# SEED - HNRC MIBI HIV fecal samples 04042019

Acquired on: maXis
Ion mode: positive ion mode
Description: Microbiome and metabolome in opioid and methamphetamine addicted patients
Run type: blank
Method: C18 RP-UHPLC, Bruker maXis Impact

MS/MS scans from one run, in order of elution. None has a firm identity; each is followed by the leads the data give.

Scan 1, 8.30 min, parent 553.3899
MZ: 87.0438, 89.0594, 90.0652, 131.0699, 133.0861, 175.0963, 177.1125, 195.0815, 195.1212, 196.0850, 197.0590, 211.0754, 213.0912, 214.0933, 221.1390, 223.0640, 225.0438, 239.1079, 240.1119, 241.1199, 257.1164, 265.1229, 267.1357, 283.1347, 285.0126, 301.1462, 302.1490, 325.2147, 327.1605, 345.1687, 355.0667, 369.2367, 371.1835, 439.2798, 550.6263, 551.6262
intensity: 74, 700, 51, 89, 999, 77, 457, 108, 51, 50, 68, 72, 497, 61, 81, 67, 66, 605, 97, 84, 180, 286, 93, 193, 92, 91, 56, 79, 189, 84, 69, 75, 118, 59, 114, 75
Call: Fragments with one fitting formula: 89.0594 C4H9O2+, 87.0438 C4H7O2+.

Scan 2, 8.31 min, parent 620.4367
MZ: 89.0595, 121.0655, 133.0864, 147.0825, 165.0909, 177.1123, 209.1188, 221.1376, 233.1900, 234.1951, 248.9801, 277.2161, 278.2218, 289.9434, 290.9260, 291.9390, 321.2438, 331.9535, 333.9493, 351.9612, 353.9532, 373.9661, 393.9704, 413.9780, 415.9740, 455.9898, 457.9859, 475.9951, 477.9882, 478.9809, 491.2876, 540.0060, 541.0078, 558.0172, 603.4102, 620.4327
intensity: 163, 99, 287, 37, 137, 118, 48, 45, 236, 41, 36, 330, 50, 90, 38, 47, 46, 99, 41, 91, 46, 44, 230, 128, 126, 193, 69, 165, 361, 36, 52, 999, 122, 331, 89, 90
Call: Likely formula C32H58O10 ([M+NH4]+, ion C32H62NO10+). Some main peaks are unassigned, so the spectrum may be mixed.

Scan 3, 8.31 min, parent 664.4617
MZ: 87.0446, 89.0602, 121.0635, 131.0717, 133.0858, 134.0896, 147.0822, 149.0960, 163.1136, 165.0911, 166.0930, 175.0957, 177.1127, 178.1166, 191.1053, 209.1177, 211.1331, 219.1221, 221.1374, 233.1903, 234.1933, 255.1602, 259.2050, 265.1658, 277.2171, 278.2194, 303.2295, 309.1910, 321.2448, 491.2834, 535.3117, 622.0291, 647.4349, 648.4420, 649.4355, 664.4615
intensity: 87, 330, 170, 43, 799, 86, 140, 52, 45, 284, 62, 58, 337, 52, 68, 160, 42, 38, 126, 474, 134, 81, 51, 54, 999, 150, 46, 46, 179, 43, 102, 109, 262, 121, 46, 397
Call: [M+NH4]+ of C34H62O11; best candidate, uncertain: Oxtoxynol-10, CC(C)(C)CC(C)(C)c1ccc(OCCOCCOCCOCCOCCOCCOCCOCCOCCOCCO)cc1. Likely class: Benzene and substituted derivatives.
Chance of each structure for C34H62O11 [M+NH4]+: Oxtoxynol-10, CC(C)(C)CC(C)(C)c1ccc(OCCOCCOCCOCCOCCOCCOCCOCCOCCOCCO)cc1: 0.58; CCCCCCCCc1ccc(OCCOCCOCCOCCOCCOCCOCCOCCOCCOCCO)cc1: 0.10; CCCCCC(C)(C)c1ccc(OCCOCCOCCOCCOCCOCCOCCOCCOCCOCCO)cc1: 0.04; none of these: 0.28
Peaks: 664.4615: C34H66NO11+ precursor; 647.4349: C34H63O11+; 535.3117: C26H47O11+; 491.2834: C24H43O10+; 321.2448: C20H33O3+; 309.1910: C14H29O7+; 277.2171: C18H29O2+; 265.1658: C12H25O6+; 259.2050: C18H27O+; 255.1602: C14H23O4+; 211.1331: C12H19O3+; 209.1177: C12H17O3+; 149.0960: C10H13O+; 89.0602: C4H9O2+; 87.0446: C4H7O2+

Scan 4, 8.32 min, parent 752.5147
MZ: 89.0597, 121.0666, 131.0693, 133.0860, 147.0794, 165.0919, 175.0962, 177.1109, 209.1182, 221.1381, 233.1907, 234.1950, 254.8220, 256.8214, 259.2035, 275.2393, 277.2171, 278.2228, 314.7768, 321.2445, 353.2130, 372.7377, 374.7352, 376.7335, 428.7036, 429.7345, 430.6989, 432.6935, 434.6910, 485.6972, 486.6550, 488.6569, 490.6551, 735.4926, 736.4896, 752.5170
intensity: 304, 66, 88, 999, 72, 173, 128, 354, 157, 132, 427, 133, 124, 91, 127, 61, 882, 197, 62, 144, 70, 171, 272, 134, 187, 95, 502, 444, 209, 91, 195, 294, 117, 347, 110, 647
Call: Likely formula C38H70O13 ([M+NH4]+, ion C38H74NO13+).
Chance of each structure for C38H70O13 [M+NH4]+: CC(C)(C)CC(C)(C)c1ccc(OCCOCCOCCOCCOCCOCCOCCOCCOCCOCCOCCOCCO)cc1: 0.10; CCCCCCCCc1ccc(OCCOCCOCCOCCOCCOCCOCCOCCOCCOCCOCCOCCO)cc1: 0.09; none of these: 0.81
Peaks: 752.5170: C38H74NO13+ precursor; 736.4896: C37H70NO13+; 735.4926: C38H71O13+; 353.2130: C23H29O3+; 321.2445: C20H33O3+; 277.2171: C18H29O2+; 275.2393: C19H31O+; 209.1182: C12H17O3+; 89.0597: C4H9O2+

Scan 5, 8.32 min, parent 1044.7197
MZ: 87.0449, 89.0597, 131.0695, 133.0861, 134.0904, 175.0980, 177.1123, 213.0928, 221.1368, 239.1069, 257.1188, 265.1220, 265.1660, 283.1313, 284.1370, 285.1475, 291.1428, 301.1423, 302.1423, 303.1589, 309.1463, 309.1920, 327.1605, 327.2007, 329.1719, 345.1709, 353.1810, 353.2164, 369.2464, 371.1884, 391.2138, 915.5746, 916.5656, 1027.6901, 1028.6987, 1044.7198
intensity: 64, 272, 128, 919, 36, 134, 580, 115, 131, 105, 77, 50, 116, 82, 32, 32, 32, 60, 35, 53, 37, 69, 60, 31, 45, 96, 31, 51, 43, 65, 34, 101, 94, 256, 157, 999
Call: Precursor loses NH3 to 1027.6901. Fragments with one fitting formula: 89.0597 C4H9O2+, 87.0449 C4H7O2+.

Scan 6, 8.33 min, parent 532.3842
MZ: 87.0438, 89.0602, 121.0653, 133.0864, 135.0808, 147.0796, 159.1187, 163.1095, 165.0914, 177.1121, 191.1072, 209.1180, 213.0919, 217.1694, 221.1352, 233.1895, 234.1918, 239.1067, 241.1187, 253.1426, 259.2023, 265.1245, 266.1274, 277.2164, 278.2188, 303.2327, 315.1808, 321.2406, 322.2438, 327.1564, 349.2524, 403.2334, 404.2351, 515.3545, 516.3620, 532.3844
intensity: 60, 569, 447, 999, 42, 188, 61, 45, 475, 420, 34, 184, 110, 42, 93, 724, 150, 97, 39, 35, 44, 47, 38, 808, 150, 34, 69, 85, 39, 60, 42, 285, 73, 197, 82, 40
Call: Likely CC(C)(C)CC(C)(C)c1ccc(OCCOCCOCCOCCOCCOCCOCCO)cc1 (C28H50O8, [M+NH4]+).
Chance of each structure for C28H50O8 [M+NH4]+: CC(C)(C)CC(C)(C)c1ccc(OCCOCCOCCOCCOCCOCCOCCO)cc1: 0.75; none of these: 0.25
Peaks: 532.3844: C28H54NO8+ precursor; 403.2334: C20H35O8+ (*c1ccc(OCCOCCOCCOCCOCCOCCOCCO)cc1); 315.1808: C16H27O6+; 277.2164: C18H29O2+ (*CCOCCOc1ccc(C(C)(C)CC(C)(C)C)cc1); 265.1245: C18H17O2+; 239.1067: C16H15O2+; 213.0919: C14H13O2+; 209.1180: C12H17O3+; 159.1187: C12H15+; 135.0808: C9H11O+; 121.0653: C8H9O+; 87.0438: C4H7O2+

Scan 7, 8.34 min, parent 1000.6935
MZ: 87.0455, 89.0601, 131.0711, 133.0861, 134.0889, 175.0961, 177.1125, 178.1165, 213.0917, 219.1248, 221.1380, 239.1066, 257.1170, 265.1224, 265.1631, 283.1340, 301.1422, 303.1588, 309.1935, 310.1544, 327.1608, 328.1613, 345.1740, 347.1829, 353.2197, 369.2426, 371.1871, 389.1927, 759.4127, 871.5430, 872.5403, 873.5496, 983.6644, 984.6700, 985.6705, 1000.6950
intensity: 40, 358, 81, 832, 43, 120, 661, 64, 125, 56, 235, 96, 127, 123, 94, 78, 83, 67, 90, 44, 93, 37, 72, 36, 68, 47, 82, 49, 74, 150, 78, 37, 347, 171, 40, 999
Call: Precursor loses NH3 to 983.6644. Fragments with one fitting formula: 89.0601 C4H9O2+.

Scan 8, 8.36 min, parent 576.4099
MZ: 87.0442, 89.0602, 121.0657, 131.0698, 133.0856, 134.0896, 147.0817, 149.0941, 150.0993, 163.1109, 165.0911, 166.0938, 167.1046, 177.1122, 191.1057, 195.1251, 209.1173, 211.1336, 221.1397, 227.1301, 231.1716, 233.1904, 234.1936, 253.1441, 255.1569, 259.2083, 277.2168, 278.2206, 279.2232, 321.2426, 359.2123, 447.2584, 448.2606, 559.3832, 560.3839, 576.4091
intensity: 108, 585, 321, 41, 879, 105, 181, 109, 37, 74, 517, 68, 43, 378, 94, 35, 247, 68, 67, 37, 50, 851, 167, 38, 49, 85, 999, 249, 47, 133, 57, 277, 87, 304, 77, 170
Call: [M+NH4]+ of C30H54O9; a weak lead is Anapoe-X-114, CC(C)(C)CC(C)(C)c1ccc(OCCOCCOCCOCCOCCOCCOCCOCCO)cc1 or something close to it.
Chance of each structure for C30H54O9 [M+NH4]+: Anapoe-X-114, CC(C)(C)CC(C)(C)c1ccc(OCCOCCOCCOCCOCCOCCOCCOCCO)cc1: 0.32; CCCCCCCCc1ccc(OCCOCCOCCOCCOCCOCCOCCOCCO)cc1: 0.11; none of these: 0.57
Peaks: 576.4091: C30H58NO9+ precursor; 559.3832: C30H55O9+; 447.2584: C22H39O9+; 277.2168: C18H29O2+; 259.2083: C18H27O+; 211.1336: C12H19O3+; 209.1173: C12H17O3+; 191.1057: C12H15O2+; 163.1109: C11H15O+; 121.0657: C8H9O+; 89.0602: C4H9O2+; 87.0442: C4H7O2+
